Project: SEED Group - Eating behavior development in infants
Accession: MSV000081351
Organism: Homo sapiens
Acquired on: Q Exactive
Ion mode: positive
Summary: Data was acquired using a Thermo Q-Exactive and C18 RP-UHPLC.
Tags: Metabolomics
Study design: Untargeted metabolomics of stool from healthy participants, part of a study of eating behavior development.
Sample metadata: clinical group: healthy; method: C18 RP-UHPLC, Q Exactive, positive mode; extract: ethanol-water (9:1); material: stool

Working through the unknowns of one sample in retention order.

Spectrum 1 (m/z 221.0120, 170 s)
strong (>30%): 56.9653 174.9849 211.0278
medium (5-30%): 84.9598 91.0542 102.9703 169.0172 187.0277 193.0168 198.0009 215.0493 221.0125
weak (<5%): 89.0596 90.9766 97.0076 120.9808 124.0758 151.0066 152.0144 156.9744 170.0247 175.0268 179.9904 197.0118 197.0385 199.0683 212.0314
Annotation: Probably not a sample metabolite as such: calcium adduct ion, CaC9H9O4+.

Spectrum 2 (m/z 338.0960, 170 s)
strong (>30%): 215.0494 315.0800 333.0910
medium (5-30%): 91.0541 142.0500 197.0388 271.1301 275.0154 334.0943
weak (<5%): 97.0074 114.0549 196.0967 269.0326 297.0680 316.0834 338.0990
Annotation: Fragments with one fitting formula: 142.0500 C6H8NO3+, 91.0541 C7H7+.

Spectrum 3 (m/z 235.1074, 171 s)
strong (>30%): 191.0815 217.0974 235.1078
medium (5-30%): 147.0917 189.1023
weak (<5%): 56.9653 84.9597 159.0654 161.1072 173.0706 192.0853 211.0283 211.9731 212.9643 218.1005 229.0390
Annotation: Tentatively 4-(2-hydroxyethyl)-6,7-dimethyl-1H-quinoxaline-2,3-dione, Cc1cc2[nH]c(=O)c(=O)n(CCO)c2cc1C (C12H14N2O3, [M+H]+).
Possible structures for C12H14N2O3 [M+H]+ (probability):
  0.55 4-(2-hydroxyethyl)-6,7-dimethyl-1H-quinoxaline-2,3-dione, Cc1cc2[nH]c(=O)c(=O)n(CCO)c2cc1C
  0.45 something else
Fragment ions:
  m/z 147.0917 C9H11N2+ (loss of C3H4O3)
  m/z 161.1072 C10H13N2+ (loss of C2H2O3)
  m/z 173.0706 C10H9N2O+ (loss of C2H6O2)
  m/z 189.1023 C11H13N2O+ (loss of CH2O2)
  m/z 191.0815 C10H11N2O2+ (loss of C2H4O)
  m/z 217.0974 C12H13N2O2+ (loss of H2O)
  m/z 235.1078 C12H15N2O3+ precursor

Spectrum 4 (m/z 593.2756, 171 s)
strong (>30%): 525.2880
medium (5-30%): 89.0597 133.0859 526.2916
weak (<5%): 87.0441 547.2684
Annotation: Fragments with one fitting formula: 89.0597 C4H9O2+. Possible markers: 89.0597 (polyethylene glycol unit). Ranked ion formulas (unconfirmed): C29H46NaO9S+ (score 0.26, explains 96%).

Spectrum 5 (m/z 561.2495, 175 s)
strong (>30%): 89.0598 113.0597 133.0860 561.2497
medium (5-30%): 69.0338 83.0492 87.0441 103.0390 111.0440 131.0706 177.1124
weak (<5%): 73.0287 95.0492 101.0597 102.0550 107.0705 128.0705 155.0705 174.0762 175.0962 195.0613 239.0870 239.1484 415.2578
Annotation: Ranked ion formulas (unconfirmed): C21H41N2O15+ (score 0.81, explains 97%). If C21H41N2O15+: fragments: 239.1484 C10H23O6+, 177.1124 C8H17O4+, 175.0962 C8H15O4+, 174.0762 C7H12NO4+, 131.0706 C6H11O3+, 128.0705 C6H10NO2+, 113.0597 C6H9O2+, 111.0440 C6H7O2+, 103.0390 C4H7O3+, 102.0550 C4H8NO2+, 101.0597 C5H9O2+, 89.0598 C4H9O2+, 87.0441 C4H7O2+, 83.0492 C5H7O+, 73.0287 C3H5O2+, 69.0338 C4H5O+.

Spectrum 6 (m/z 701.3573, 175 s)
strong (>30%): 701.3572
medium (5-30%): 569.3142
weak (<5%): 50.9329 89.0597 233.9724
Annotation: C29H58NaO17+; most likely C29H58O17 as [M+Na]+. No structure assigned. Another ion of the same compound would help confirm this.
Fragment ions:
  m/z 89.0597 C4H9O2+
  m/z 569.3142 C24H50NaO13+ (loss of C5H8O4)
  m/z 701.3572 C29H58NaO17+ precursor

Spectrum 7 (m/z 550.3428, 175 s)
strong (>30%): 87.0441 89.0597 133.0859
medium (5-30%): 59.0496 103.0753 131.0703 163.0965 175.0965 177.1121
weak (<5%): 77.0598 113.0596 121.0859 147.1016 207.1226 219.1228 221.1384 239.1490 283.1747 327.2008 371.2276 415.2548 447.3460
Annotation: C23H52NO13+; most likely C23H48O13 as [M+NH4]+. No structure assigned.
Fragment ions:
  m/z 59.0496 C3H7O+
  m/z 87.0441 C4H7O2+
  m/z 89.0597 C4H9O2+
  m/z 103.0753 C5H11O2+
  m/z 121.0859 C5H13O3+
  m/z 131.0703 C6H11O3+
  m/z 163.0965 C7H15O4+
  m/z 175.0965 C8H15O4+
  m/z 177.1121 C8H17O4+
  m/z 207.1226 C9H19O5+
  m/z 219.1228 C10H19O5+

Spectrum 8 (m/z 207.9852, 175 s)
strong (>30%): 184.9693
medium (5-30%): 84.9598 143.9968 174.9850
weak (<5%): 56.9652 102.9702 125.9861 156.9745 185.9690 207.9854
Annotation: Reads as inorganic or metal-containing ion.

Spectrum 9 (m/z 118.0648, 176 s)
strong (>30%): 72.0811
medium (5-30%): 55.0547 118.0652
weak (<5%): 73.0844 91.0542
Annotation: The ion is C8H8N+. Much of the strong signal is not assigned to this ion.

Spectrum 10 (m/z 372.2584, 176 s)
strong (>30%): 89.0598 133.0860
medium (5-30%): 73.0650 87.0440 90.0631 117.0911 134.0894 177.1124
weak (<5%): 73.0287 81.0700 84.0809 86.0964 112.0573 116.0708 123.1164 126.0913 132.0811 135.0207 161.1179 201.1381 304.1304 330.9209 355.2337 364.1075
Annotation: Likely CCOCCOCCOCCOCCOCCOCCOCCO (C16H34O8, [M+NH4]+). Likely class: Organooxygen compounds.
Possible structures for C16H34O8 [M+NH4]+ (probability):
  0.71 CCOCCOCCOCCOCCOCCOCCOCCO
  0.29 something else
Fragment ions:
  m/z 73.0650 C4H9O+ (*CCOCC)
  m/z 87.0440 C4H7O2+
  m/z 89.0598 C4H9O2+
  m/z 117.0911 C6H13O2+ (*CCOCCOCC)
  m/z 161.1179 C8H17O3+ (*CCOCCOCCOCC)
  m/z 177.1124 C8H17O4+ (loss of C8H21NO4)
  m/z 355.2337 C16H35O8+ (loss of NH3)

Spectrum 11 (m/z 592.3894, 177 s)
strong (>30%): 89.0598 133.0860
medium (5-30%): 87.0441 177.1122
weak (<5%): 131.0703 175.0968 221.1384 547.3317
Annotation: C26H58NO13+; most likely C26H54O13 as [M+NH4]+. No structure assigned. Likely class: Organooxygen compounds.
Possible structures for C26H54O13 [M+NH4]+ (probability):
  0.43 CCOCCOCCOCCOCCOCCOCCOCCOCCOCCOCCOCCOCCO
  0.05 OCCOCCOCCOCCOCCOCCCCOCCOCCOCCOCCOCCOCCO
  0.52 something else
Fragment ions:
  m/z 87.0441 C4H7O2+
  m/z 89.0598 C4H9O2+
  m/z 177.1122 C8H17O4+

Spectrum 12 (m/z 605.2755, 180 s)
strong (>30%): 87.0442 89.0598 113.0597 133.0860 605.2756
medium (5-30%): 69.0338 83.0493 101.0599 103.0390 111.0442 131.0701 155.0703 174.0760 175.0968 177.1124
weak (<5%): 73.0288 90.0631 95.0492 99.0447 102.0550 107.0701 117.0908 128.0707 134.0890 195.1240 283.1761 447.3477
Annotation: Ranked ion formulas (unconfirmed): C23H45N2O16+ (score 0.71, explains 95%). If C23H45N2O16+: main product ions: 177.1124 C8H17O4+, 175.0968 C8H15O4+, 174.0760 C7H12NO4+, 155.0703 C8H11O3+, 131.0701 C6H11O3+, 113.0597 C6H9O2+, 111.0442 C6H7O2+, 103.0390 C4H7O3+, 101.0599 C5H9O2+, 89.0598 C4H9O2+, 87.0442 C4H7O2+, 83.0493 C5H7O+, 69.0338 C4H5O+.

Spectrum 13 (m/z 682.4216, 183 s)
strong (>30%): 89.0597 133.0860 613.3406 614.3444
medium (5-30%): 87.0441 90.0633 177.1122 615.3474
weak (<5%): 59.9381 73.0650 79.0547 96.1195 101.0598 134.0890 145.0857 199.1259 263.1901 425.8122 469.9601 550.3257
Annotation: Ion formula probably C29H64NO16+. A better scan would help confirm this. Much of the strong signal is not assigned to this ion.

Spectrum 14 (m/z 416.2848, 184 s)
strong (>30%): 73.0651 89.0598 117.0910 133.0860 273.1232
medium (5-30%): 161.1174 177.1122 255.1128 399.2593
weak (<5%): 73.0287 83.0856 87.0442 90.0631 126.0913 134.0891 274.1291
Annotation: Tentatively 3,6,9,12,15,18,21,24-octaoxahexacosan-1-ol, CCOCCOCCOCCOCCOCCOCCOCCOCCO (C18H38O9, [M+NH4]+). Likely class: Organooxygen compounds.
Possible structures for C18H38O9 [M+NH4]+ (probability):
  0.53 3,6,9,12,15,18,21,24-octaoxahexacosan-1-ol, CCOCCOCCOCCOCCOCCOCCOCCOCCO
  0.03 OCCOCCOCCOCCCCOCCOCCOCCOCCO
  0.44 something else
Fragment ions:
  m/z 73.0651 C4H9O+
  m/z 87.0442 C4H7O2+
  m/z 89.0598 C4H9O2+
  m/z 117.0910 C6H13O2+
  m/z 161.1174 C8H17O3+
  m/z 177.1122 C8H17O4+
  m/z 399.2593 C18H39O9+ (loss of NH3)

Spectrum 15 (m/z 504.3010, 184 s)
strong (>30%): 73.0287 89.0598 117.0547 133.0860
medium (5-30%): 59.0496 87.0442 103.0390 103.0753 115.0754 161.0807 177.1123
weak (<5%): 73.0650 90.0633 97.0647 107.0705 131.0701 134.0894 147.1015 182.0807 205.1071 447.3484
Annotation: Ion formula probably C21H46NO12+.
Possible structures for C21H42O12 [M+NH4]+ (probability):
  0.14 O=C(O)CCOCCOCCOCCOCCOCCOCCOCCOCCOCCO
  0.09 O=COCCOCCOCCOCCOCCOCCOCCOCCOCCOCCO (in silico)
  0.04 COC(=O)COCCOCCOCCOCCOCCOCCOCCOCCOCCO
  0.73 something else
Fragment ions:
  m/z 59.0496 C3H7O+
  m/z 73.0287 C3H5O2+
  m/z 87.0442 C4H7O2+
  m/z 89.0598 C4H9O2+
  m/z 103.0390 C4H7O3+
  m/z 103.0753 C5H11O2+
  m/z 115.0754 C6H11O2+
  m/z 117.0547 C5H9O3+
  m/z 131.0701 C6H11O3+
  m/z 147.1015 C7H15O3+
  m/z 161.0807 C7H13O4+
  m/z 177.1123 C8H17O4+
  m/z 205.1071 C9H17O5+

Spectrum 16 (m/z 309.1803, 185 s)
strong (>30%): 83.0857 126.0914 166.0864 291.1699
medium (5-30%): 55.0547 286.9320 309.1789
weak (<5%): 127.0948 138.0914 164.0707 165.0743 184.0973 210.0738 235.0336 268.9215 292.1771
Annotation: Ion formula probably C16H25N2O4+. A better scan would help confirm this.
Fragment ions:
  m/z 55.0547 C4H7+
  m/z 83.0857 C6H11+
  m/z 126.0914 C7H12NO+ (loss of C9H13NO3)
  m/z 166.0864 C9H12NO2+ (loss of C7H13NO2)
  m/z 291.1699 C16H23N2O3+ (loss of H2O)
  m/z 309.1789 C16H25N2O4+ precursor

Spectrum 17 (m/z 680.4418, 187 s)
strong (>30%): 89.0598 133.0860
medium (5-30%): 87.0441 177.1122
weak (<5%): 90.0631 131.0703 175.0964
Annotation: C30H66NO15+; most likely C30H62O15 as [M+NH4]+. No structure assigned. Likely class: Organooxygen compounds.
Possible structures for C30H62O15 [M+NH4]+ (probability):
  0.43 CCOCCOCCOCCOCCOCCOCCOCCOCCOCCOCCOCCOCCOCCOCCO
  0.17 OCCOCCOCCOCCOCCOCCOCCCCOCCOCCOCCOCCOCCOCCOCCO
  0.40 something else
Fragment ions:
  m/z 87.0441 C4H7O2+
  m/z 89.0598 C4H9O2+
  m/z 131.0703 C6H11O3+
  m/z 177.1122 C8H17O4+

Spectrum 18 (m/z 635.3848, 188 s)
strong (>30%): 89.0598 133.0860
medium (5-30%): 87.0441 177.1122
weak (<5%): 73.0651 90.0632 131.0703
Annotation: Likely HO-PEG14-OH, OCCOCCOCCOCCOCCOCCOCCOCCOCCOCCOCCOCCOCCOCCO (C28H58O15, [M+H]+).
Possible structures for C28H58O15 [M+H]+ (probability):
  0.83 HO-PEG14-OH, OCCOCCOCCOCCOCCOCCOCCOCCOCCOCCOCCOCCOCCOCCO
  0.17 something else
Fragment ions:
  m/z 87.0441 C4H7O2+
  m/z 89.0598 C4H9O2+ (*CCOCCO)
  m/z 131.0703 C6H11O3+
  m/z 177.1122 C8H17O4+ (*CCOCCOCCOCCO)

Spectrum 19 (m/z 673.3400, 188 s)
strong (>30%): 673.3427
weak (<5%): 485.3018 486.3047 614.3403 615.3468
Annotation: The ion is C28H58KO15+. Another ion of the same compound would help confirm this.
